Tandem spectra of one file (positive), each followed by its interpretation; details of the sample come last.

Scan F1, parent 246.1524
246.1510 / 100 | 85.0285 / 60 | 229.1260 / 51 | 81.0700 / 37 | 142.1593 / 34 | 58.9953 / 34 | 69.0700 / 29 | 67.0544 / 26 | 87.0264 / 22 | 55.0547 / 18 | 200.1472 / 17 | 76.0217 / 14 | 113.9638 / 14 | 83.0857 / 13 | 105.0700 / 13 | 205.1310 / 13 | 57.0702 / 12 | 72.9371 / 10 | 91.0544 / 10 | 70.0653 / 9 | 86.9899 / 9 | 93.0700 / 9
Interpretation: Tentatively 2-octyl-1,3-thiazolidine-4-carboxylic acid, CCCCCCCCC1NC(C(=O)O)CS1 (C12H23NO2S, [M+H]+). (p = 0.62). Retention 162 s.
Structure candidates for C12H23NO2S [M+H]+, most likely first: 2-octyl-1,3-thiazolidine-4-carboxylic acid, CCCCCCCCC1NC(C(=O)O)CS1, p=0.62; none of these, p=0.38
Assigned peaks: 55.0547 C4H7+; 57.0702 C4H9+; 58.9953 C2H3S+; 67.0544 C5H7+; 69.0700 C5H9+; 70.0653 C4H8N+; 76.0217 C2H6NS+; 81.0700 C6H9+; 83.0857 C6H11+; 85.0285 C4H5O2+; 86.9899 C3H3OS+; 87.0264 C4H7S+; 91.0544 C7H7+; 93.0700 C7H9+; 105.0700 C8H9+; 142.1593 C9H20N+; 200.1472 C11H22NS+ loss of CH2O2; 229.1260 C12H21O2S+ loss of NH3; 246.1510 C12H24NO2S+ precursor

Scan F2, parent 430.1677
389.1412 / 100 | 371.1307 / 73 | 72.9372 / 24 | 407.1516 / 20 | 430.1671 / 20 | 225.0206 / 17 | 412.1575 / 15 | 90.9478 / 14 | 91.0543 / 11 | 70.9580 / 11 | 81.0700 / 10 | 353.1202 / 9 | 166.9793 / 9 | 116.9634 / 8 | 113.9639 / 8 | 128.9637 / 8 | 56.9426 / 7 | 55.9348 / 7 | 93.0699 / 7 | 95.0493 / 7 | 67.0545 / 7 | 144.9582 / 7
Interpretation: Reads as iron adduct ion (FeC16H38O7S+). (p = 0.70). Retention 163 s.

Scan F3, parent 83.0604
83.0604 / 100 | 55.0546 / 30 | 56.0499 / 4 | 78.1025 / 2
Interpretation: C4H7N2+; most likely C4H6N2 as [M+H]+. No structure assigned. Retention 164 s.

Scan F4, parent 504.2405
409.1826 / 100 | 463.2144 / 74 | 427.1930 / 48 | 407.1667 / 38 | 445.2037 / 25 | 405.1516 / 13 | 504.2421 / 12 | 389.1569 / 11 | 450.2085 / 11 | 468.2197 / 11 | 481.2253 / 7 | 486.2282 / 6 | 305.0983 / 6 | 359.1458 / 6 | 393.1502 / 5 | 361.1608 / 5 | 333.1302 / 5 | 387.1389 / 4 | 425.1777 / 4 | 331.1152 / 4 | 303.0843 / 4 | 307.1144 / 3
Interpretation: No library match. Tentative formulas, best first: C18H38N3O13+ (85% of fragment height). If right, neutral C18H37N3O13, [M+H]+. Assuming C18H38N3O13+: main product ions: 486.2282 C18H36N3O12+, 468.2197 C18H34N3O11+, 463.2144 C16H35N2O13+, 450.2085 C18H32N3O10+, 445.2037 C16H33N2O12+, 427.1930 C16H31N2O11+, 409.1826 C16H29N2O10+, 407.1667 C16H27N2O10+, 405.1516 C16H25N2O10+, 393.1502 C15H25N2O10+, 389.1569 C16H25N2O9+, 361.1608 C15H25N2O8+, 359.1458 C15H23N2O8+. Losses from the precursor: 2 H2O to 468.2197, 3 H2O to 450.2085. Retention 165 s.

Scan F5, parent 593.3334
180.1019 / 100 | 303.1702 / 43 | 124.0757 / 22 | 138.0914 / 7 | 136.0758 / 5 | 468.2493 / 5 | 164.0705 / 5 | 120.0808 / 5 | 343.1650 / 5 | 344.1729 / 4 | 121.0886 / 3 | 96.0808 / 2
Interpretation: [M+H]+ of C33H44N4O6, probably Urobilinogen, CCC1=C(C)C(Cc2[nH]c(Cc3[nH]c(CC4NC(=O)C(C)=C4CC)c(C)c3CCC(=O)O)c(CCC(=O)O)c2C)NC1=O. (p = 0.71). Retention 165 s.
Structure candidates for C33H44N4O6 [M+H]+, most likely first: Urobilinogen, CCC1=C(C)C(Cc2[nH]c(Cc3[nH]c(CC4NC(=O)C(C)=C4CC)c(C)c3CCC(=O)O)c(CCC(=O)O)c2C)NC1=O, p=0.71; CCC1=C(C)C(Cc2[nH]c(Cc3[nH]c(CC4NC(=O)C(CC)=C4C)c(C)c3CCC(=O)O)c(CCC(=O)O)c2C)NC1=O, p=0.06; none of these, p=0.23
Assigned peaks: 120.0808 C8H10N+; 124.0757 C7H10NO+; 136.0758 C8H10NO+; 138.0914 C8H12NO+; 164.0705 C9H10NO2+; 180.1019 C10H14NO2+; 303.1702 C17H23N2O3+; 343.1650 C19H23N2O4+; 468.2493 C26H34N3O5+

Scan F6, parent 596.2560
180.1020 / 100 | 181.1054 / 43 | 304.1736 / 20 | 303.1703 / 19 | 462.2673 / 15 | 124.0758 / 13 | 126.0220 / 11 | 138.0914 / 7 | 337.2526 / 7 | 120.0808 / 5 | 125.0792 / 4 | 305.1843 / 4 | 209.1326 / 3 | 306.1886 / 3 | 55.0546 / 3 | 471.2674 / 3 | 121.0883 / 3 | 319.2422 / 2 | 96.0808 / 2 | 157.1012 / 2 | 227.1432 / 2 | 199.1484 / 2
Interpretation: Tentative composition C26H46NO10S2+. (p = 0.53). Retention 166 s.
Assigned peaks: 120.0808 C8H10N+; 124.0758 C7H10NO+; 126.0220 C2H8NO3S+; 138.0914 C8H12NO+; 180.1020 C10H14NO2+; 304.1736 C18H26NOS+; 337.2526 C24H33O+

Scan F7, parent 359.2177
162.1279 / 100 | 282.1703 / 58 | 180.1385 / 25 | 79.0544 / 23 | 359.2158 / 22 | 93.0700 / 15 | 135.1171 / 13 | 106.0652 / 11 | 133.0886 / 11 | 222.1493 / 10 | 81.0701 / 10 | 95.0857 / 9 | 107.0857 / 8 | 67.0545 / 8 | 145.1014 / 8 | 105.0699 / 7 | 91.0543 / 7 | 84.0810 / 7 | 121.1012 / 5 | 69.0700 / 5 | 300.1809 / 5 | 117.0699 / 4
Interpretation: C17H31N2O6+; most likely C17H27NO6 as [M+NH4]+. No structure assigned. (p = 0.74). Retention 167 s.
Assigned peaks: 67.0545 C5H7+; 69.0700 C5H9+; 79.0544 C6H7+; 81.0701 C6H9+; 84.0810 C5H10N+; 91.0543 C7H7+; 93.0700 C7H9+; 95.0857 C7H11+; 105.0699 C8H9+; 106.0652 C7H8N+; 107.0857 C8H11+; 117.0699 C9H9+; 121.1012 C9H13+; 133.0886 C9H11N+•; 135.1171 C10H15+; 145.1014 C11H13+; 162.1279 C11H16N+; 180.1385 C11H18NO+; 222.1493 C13H20NO2+; 282.1703 C15H24NO4+ loss of C2H7NO2; 300.1809 C15H26NO5+ loss of C2H5NO; 359.2158 C17H31N2O6+ precursor

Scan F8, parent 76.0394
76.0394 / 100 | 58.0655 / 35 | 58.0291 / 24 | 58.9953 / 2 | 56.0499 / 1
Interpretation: The ion is C2H6NO2+. Possibly formed in the source. Retention 168 s.

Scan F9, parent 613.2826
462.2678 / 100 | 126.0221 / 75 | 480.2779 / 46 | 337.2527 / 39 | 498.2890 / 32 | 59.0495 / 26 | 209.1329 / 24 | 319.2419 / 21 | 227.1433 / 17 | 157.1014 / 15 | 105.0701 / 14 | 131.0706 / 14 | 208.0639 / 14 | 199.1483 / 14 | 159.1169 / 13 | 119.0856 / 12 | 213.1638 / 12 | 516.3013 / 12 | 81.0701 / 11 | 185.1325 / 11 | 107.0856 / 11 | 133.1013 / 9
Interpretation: The ion is C26H49N2O10S2+. (p = 0.97). Retention 169 s.
Assigned peaks: 59.0495 C3H7O+; 81.0701 C6H9+; 105.0701 C8H9+; 107.0856 C8H11+; 119.0856 C9H11+; 126.0221 C2H8NO3S+; 131.0706 C6H11O3+; 133.1013 C10H13+; 157.1014 C12H13+; 159.1169 C12H15+; 185.1325 C14H17+; 199.1483 C15H19+; 208.0639 C7H14NO4S+; 213.1638 C16H21+; 227.1433 C16H19O+; 516.3013 C26H46NO7S+ loss of H3NO3S

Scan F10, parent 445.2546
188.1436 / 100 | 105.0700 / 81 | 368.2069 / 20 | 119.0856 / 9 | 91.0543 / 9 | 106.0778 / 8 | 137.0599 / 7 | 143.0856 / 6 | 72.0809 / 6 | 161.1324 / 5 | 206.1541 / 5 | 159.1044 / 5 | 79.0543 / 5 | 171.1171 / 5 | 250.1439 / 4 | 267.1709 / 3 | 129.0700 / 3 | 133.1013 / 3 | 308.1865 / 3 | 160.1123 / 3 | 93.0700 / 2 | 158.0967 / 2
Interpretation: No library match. Tentative formulas, best first: C21H37N2O8+ (100% of fragment height). Assuming C21H37N2O8+: main product ions: 368.2069 C19H30NO6+, 250.1439 C14H20NO3+, 206.1541 C13H20NO+, 188.1436 C13H18N+, 171.1171 C13H15+, 161.1324 C12H17+, 143.0856 C11H11+, 137.0599 C8H9O2+, 119.0856 C9H11+, 105.0700 C8H9+, 91.0543 C7H7+, 79.0543 C6H7+, 72.0809 C4H10N+. Retention 169 s.

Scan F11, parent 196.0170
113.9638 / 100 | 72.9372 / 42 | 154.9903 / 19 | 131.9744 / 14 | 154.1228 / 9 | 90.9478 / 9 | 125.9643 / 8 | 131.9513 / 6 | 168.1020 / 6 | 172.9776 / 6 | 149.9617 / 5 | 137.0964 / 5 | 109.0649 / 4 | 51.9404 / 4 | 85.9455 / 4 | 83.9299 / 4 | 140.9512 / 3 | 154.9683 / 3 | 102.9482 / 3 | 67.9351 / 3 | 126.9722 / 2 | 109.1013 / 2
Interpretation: Reads as inorganic or metal-containing ion. (p = 0.80). Retention 170 s.

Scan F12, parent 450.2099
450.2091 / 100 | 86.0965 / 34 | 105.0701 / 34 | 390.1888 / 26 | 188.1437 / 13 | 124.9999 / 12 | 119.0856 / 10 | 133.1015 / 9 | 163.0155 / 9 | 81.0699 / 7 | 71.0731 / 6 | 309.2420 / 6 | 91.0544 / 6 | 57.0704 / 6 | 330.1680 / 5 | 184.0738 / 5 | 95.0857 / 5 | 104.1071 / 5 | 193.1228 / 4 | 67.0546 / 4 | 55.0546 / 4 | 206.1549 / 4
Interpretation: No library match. Tentative formulas, best first: C21H33NNaO8+ (100% of fragment height). Losses from the precursor: C2H4O2 to 390.1888. By mass alone: 133.1015 C10H13+, 119.0856 C9H11+, 105.0701 C8H9+, 104.1071 C5H14NO+, 95.0857 C7H11+, 91.0544 C7H7+, 86.0965 C5H12N+, 81.0699 C6H9+, 67.0546 C5H7+, 57.0704 C4H9+, 55.0546 C4H7+. Commonly read as 91.0544 (benzyl or tropylium), though other structures fit. Retention 170 s.

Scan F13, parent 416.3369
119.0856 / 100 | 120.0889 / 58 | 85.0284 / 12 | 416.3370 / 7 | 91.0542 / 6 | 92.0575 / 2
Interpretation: Tentative composition C23H46NO5+. This ion alone may not settle the call. (p = 0.58). Retention 172 s.
Assigned peaks: 85.0284 C4H5O2+; 91.0542 C7H7+; 119.0856 C9H11+; 416.3370 C23H46NO5+ precursor

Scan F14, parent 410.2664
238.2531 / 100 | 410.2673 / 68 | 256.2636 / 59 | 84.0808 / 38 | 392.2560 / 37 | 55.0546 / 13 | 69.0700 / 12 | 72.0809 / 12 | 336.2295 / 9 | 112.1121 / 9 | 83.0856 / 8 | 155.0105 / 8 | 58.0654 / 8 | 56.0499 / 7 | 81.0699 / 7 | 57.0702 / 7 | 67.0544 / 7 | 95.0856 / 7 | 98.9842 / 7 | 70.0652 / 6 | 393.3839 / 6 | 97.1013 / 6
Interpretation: Likely the lipid LPE O-14:1 (C19H40NO6P, [M+H]+). (p = 0.89). Retention 173 s.
Assigned peaks: 55.0546 C4H7+; 56.0499 C3H6N+; 57.0702 C4H9+; 58.0654 C3H8N+; 67.0544 C5H7+; 69.0700 C5H9+; 70.0652 C4H8N+; 72.0809 C4H10N+; 81.0699 C6H9+; 83.0856 C6H11+; 84.0808 C5H10N+; 95.0856 C7H11+; 97.1013 C7H13+; 98.9842 H4O4P+; 112.1121 C7H14N+; 155.0105 C3H8O5P+; 238.2531 C16H32N+; 256.2636 C16H34NO+; 336.2295 C16H35NO4P+ loss of C3H6O2; 392.2560 C19H39NO5P+ loss of H2O; 410.2673 C19H41NO6P+ precursor

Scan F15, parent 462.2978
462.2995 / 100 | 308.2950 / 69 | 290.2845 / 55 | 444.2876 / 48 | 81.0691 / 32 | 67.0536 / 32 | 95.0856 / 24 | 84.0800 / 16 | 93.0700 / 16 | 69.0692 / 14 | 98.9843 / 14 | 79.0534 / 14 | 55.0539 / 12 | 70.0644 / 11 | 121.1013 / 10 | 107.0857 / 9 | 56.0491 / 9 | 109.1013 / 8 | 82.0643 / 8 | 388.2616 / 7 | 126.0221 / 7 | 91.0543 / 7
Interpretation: Likely the lipid LPE O-18:3 (C23H44NO6P, [M+H]+). (p = 0.84). Retention 176 s.
Assigned peaks: 55.0539 C4H7+; 56.0491 C3H6N+; 67.0536 C5H7+; 69.0692 C5H9+; 70.0644 C4H8N+; 79.0534 C6H7+; 81.0691 C6H9+; 82.0643 C5H8N+; 84.0800 C5H10N+; 91.0543 C7H7+; 93.0700 C7H9+; 95.0856 C7H11+; 98.9843 H4O4P+; 107.0857 C8H11+; 109.1013 C8H13+; 121.1013 C9H13+; 290.2845 C20H36N+; 308.2950 C20H38NO+; 388.2616 C20H39NO4P+ loss of C3H6O2; 444.2876 C23H43NO5P+ loss of H2O; 462.2995 C23H45NO6P+ precursor

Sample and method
Source: Mus musculus
Instrument: Q Exactive
Sample: method: reverse phase C8, positive ESI, Q Exactive Plus, ddMS2; setting: 5 cm from anus; health: Chagas disease; time: 12 days post infection; material: large intestine tissue; treatment: Trypanosoma cruzi infection
Project: Mice GIMap Large-Intestine Positive
MassIVE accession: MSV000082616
